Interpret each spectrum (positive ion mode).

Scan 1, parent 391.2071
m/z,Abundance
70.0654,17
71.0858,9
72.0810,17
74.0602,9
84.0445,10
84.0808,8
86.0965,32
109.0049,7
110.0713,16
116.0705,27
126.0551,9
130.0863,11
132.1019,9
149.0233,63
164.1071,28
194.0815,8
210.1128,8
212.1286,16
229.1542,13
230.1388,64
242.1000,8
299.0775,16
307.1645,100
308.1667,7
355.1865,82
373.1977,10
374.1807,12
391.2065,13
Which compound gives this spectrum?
Likely formula C17H30N2O8 ([M+H]+, ion C17H31N2O8+). Likely class: Carboxylic acids and derivatives. A better scan would help confirm this. It comes off at 0.8 min.
Assigned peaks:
  70.0654 = C4H8N+
  71.0858 = C5H11+
  72.0810 = C4H10N+
  74.0602 = C3H8NO+
  84.0445 = C4H6NO+
  84.0808 = C5H10N+
  86.0965 = C5H12N+
  116.0705 = C5H10NO2+
  126.0551 = C6H8NO2+
  130.0863 = C6H12NO2+
  132.1019 = C6H14NO2+
  149.0233 = C8H5O3+
  164.1071 = C10H14NO+
  194.0815 = C10H12NO3+
  210.1128 = C11H16NO3+
  212.1286 = C11H18NO3+
  229.1542 = C11H21N2O3+
  230.1388 = C11H20NO4+
  307.1645 = C16H23N2O4+
  355.1865 = C17H27N2O6+
  373.1977 = C17H29N2O7+
  374.1807 = C17H28NO8+
  391.2065 = precursor

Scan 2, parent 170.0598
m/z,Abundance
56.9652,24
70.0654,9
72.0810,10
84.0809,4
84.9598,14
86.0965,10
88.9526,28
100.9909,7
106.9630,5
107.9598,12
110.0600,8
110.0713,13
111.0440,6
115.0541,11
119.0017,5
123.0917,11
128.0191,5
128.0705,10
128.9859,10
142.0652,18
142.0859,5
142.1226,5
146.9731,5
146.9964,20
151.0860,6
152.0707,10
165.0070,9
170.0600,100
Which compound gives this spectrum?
Ion formula probably C11H8NO+. A better scan would help confirm this. It comes off at 0.8 min.

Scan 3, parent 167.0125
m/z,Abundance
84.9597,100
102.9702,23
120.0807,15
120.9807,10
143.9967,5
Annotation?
Probably not a sample metabolite as such: calcium adduct ion, CaC5H7N2O2+. It comes off at 0.8 min.

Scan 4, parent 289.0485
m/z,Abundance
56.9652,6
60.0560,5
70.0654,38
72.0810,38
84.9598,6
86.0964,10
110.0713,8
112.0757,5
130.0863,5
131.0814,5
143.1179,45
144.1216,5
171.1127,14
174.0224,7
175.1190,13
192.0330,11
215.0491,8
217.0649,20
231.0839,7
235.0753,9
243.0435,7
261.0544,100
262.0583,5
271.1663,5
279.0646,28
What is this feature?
Losses from the precursor: CO to 261.0544. By mass alone: 86.0964 C5H12N+, 72.0810 C4H10N+, 70.0654 C4H8N+. Possible markers: 70.0654 (proline immonium). No confident formula. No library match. It comes off at 0.8 min.

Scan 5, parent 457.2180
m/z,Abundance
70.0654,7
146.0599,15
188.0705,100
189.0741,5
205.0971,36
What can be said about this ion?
Ion formula probably C21H33N2O9+. A better scan would help confirm this. It comes off at 0.9 min.
Assigned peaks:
  70.0654 = C4H8N+
  146.0599 = C9H8NO+
  188.0705 = C11H10NO2+
  205.0971 = C11H13N2O2+

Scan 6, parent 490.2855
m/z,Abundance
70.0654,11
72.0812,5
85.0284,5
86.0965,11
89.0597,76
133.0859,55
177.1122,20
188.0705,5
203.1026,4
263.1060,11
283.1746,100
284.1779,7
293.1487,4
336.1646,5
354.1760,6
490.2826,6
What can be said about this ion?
By mass alone: 89.0597 C4H9O2+, 86.0965 C5H12N+, 85.0284 C4H5O2+, 72.0812 C4H10N+, 70.0654 C4H8N+. Possible markers: 89.0597 (polyethylene glycol unit). No confident formula. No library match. It comes off at 0.9 min.

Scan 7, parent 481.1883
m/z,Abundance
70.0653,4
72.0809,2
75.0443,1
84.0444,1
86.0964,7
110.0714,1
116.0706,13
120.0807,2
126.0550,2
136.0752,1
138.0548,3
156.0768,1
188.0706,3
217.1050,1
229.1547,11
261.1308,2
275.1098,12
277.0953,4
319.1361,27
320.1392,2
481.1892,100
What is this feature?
Losses from the precursor: C6H10O5 to 319.1361. By mass alone: 138.0548 C7H8NO2+, 126.0550 C6H8NO2+, 120.0807 C8H10N+, 116.0706 C5H10NO2+, 110.0714 C5H8N3+, 86.0964 C5H12N+, 72.0809 C4H10N+, 70.0653 C4H8N+. Possible markers: 86.0964 (leucine or isoleucine immonium). No confident formula. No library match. It comes off at 0.9 min.

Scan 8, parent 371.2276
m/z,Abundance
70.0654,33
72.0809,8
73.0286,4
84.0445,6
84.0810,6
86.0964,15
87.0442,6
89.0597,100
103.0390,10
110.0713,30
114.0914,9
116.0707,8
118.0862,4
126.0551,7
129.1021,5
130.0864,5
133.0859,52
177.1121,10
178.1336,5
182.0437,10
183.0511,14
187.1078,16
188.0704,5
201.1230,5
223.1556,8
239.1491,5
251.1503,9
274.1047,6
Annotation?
By mass alone: 130.0864 C6H12NO2+, 126.0551 C6H8NO2+, 116.0707 C5H10NO2+, 114.0914 C6H12NO+, 110.0713 C5H8N3+, 103.0390 C4H7O3+, 89.0597 C4H9O2+, 87.0442 C4H7O2+, 86.0964 C5H12N+, 84.0810 C5H10N+, 84.0445 C4H6NO+, 72.0809 C4H10N+, 70.0654 C4H8N+. Possible markers: 110.0713 (histidine immonium), 89.0597 (polyethylene glycol unit), 70.0654 (proline immonium). Formula candidates: C17H31N4O5+ 0.10. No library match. It comes off at 0.9 min.

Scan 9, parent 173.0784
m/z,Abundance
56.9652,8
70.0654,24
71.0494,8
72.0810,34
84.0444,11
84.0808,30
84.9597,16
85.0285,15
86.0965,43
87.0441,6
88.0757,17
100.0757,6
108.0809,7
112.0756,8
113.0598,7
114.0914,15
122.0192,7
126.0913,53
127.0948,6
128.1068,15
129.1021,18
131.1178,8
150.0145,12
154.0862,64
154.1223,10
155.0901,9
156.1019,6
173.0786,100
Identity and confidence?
By mass alone: 108.0809 C7H10N+, 100.0757 C5H10NO+, 70.0654 C4H8N+. Possible markers: 70.0654 (proline immonium). No confident formula. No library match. It comes off at 0.9 min.

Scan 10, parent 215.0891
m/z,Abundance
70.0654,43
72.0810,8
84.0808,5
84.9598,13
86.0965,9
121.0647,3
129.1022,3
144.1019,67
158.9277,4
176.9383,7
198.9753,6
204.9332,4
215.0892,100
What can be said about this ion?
Reads as inorganic or metal-containing ion. A better scan would help confirm this. It comes off at 0.9 min.

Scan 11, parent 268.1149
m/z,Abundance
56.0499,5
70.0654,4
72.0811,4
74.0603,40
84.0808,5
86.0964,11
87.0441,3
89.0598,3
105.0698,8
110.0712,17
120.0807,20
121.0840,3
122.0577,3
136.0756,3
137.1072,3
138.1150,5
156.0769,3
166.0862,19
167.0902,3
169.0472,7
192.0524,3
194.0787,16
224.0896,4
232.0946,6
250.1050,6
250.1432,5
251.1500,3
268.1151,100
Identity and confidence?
Ion formula probably C11H19NNaO5+. It comes off at 0.9 min.
Assigned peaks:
  56.0499 = C3H6N+
  70.0654 = C4H8N+
  72.0811 = C4H10N+
  74.0603 = C3H8NO+
  84.0808 = C5H10N+
  86.0964 = C5H12N+
  87.0441 = C4H7O2+
  89.0598 = C4H9O2+
  105.0698 = C8H9+
  120.0807 = C8H10N+
  122.0577 = C5H9NNaO+
  136.0756 = C8H10NO+
  166.0862 = C9H12NO2+
  169.0472 = C6H10NaO4+
  194.0787 = C8H13NNaO3+
  224.0896 = C9H15NNaO4+
  250.1050 = C11H17NNaO4+
  268.1151 = precursor

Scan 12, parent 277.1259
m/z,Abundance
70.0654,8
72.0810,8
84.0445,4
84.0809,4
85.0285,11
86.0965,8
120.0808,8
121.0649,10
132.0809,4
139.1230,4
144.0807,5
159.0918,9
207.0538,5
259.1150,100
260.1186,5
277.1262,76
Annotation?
Losses from the precursor: H2O to 259.1150. By mass alone: 121.0649 C8H9O+, 120.0808 C8H10N+, 86.0965 C5H12N+, 85.0285 C4H5O2+, 72.0810 C4H10N+, 70.0654 C4H8N+. No confident formula. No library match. It comes off at 1.0 min.

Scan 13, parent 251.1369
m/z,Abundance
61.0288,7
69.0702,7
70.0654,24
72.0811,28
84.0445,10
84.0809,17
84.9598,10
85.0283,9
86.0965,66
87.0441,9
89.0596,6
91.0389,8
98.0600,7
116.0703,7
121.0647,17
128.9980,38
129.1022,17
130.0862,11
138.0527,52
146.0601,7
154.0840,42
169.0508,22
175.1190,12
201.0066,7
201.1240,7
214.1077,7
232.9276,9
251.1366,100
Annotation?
[M+Na]+ of C11H20N2O3; a weak lead is Leucylproline, CC(C)CC(N)C(=O)N1CCCC1C(=O)O or something close to it. It comes off at 1.0 min.
Possible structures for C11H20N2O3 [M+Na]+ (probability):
  0.52 Leucylproline, CC(C)CC(N)C(=O)N1CCCC1C(=O)O
  0.48 something else
Assigned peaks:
  61.0288 = C2H5O2+
  69.0702 = C5H9+
  70.0654 = C4H8N+
  72.0811 = C4H10N+
  84.0445 = C4H6NO+
  84.0809 = C5H10N+
  85.0283 = C4H5O2+
  86.0965 = C5H12N+
  87.0441 = C4H7O2+
  91.0389 = C3H7O3+
  98.0600 = C5H8NO+
  116.0703 = C5H10NO2+
  121.0647 = C8H9O+
  129.1022 = C6H13N2O+
  130.0862 = C6H12NO2+
  138.0527 = C5H9NNaO2+
  146.0601 = C9H8NO+
  154.0840 = C6H13NNaO2+
  201.1240 = C9H17N2O3+
  251.1366 = precursor

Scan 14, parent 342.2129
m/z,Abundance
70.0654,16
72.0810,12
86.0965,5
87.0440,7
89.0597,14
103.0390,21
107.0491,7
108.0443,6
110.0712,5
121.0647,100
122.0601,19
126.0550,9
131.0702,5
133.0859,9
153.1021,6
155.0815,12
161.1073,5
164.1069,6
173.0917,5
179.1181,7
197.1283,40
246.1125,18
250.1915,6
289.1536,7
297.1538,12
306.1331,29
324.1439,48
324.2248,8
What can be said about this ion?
Ion formula probably C14H32NO8+. A better scan would help confirm this. It comes off at 1.0 min.
Assigned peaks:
  87.0440 = C4H7O2+
  89.0597 = C4H9O2+
  103.0390 = C4H7O3+
  107.0491 = C7H7O+
  121.0647 = C8H9O+
  131.0702 = C6H11O3+
  164.1069 = C10H14NO+
  297.1538 = C12H25O8+

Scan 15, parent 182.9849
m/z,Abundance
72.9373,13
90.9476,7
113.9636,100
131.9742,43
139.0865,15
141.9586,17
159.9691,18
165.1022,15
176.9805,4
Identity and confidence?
Reads as inorganic or metal-containing ion. It comes off at 1.0 min.

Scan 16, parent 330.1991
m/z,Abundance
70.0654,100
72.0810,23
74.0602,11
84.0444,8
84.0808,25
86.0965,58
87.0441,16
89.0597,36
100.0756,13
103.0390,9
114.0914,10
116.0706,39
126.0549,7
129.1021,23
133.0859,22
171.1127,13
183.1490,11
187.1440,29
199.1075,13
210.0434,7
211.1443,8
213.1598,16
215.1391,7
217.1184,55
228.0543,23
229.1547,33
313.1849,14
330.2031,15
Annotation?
By mass alone: 129.1021 C6H13N2O+, 126.0549 C6H8NO2+, 116.0706 C5H10NO2+, 114.0914 C6H12NO+, 103.0390 C4H7O3+, 100.0756 C5H10NO+, 89.0597 C4H9O2+, 87.0441 C4H7O2+, 86.0965 C5H12N+, 84.0808 C5H10N+, 84.0444 C4H6NO+, 74.0602 C3H8NO+, 72.0810 C4H10N+, 70.0654 C4H8N+. Possible markers: 89.0597 (polyethylene glycol unit), 86.0965 (leucine or isoleucine immonium), 84.0808 (lysine or pipecolate immonium). No confident formula. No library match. It comes off at 1.0 min.

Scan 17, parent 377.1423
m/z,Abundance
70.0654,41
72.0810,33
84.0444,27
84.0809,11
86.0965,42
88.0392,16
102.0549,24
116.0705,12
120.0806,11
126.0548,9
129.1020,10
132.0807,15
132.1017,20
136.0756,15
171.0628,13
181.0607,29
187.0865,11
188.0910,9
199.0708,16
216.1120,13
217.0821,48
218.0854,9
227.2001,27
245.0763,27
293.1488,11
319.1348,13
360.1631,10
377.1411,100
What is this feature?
By mass alone: 136.0756 C8H10NO+, 132.1017 C6H14NO2+, 132.0807 C9H10N+, 126.0548 C6H8NO2+, 120.0806 C8H10N+, 116.0705 C5H10NO2+, 102.0549 C4H8NO2+, 88.0392 C3H6NO2+, 86.0965 C5H12N+, 84.0809 C5H10N+, 84.0444 C4H6NO+, 72.0810 C4H10N+, 70.0654 C4H8N+. Possible markers: 136.0756 (tyrosine immonium), 120.0806 (phenylalanine immonium), 86.0965 (leucine or isoleucine immonium). No confident formula. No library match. It comes off at 1.0 min.

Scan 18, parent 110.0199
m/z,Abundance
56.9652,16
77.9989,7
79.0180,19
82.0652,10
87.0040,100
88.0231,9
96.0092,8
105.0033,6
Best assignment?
Probably not a sample metabolite as such: magnesium adduct ion, MgC2H4N3O+. A better scan would help confirm this. It comes off at 1.0 min.

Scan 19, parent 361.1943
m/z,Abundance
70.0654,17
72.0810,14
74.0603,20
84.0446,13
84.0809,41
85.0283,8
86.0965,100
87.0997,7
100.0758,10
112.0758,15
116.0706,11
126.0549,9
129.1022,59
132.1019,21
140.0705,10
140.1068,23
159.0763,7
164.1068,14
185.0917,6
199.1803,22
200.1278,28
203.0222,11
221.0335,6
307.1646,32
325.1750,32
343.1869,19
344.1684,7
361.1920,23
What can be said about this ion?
By mass alone: 164.1068 C10H14NO+, 159.0763 C6H11N2O3+, 140.1068 C8H14NO+, 140.0705 C7H10NO2+, 132.1019 C6H14NO2+, 129.1022 C6H13N2O+, 126.0549 C6H8NO2+, 116.0706 C5H10NO2+, 112.0758 C6H10NO+, 100.0758 C5H10NO+, 86.0965 C5H12N+, 85.0283 C4H5O2+, 84.0809 C5H10N+, 84.0446 C4H6NO+, 74.0603 C3H8NO+, 72.0810 C4H10N+, 70.0654 C4H8N+. Possible markers: 86.0965 (leucine or isoleucine immonium), 84.0809 (lysine or pipecolate immonium), 70.0654 (proline immonium). Formula candidates: C14H30N2NaO7+ 0.09. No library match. It comes off at 1.0 min.

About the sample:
Sample origin: Homo sapiens
Instrument: Q Exactive
Study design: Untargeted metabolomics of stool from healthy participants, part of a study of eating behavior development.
This injection: method: C18 RP-UHPLC, Q Exactive, positive mode; extract: ethanol-water (9:1); material: stool; clinical group: healthy
Study: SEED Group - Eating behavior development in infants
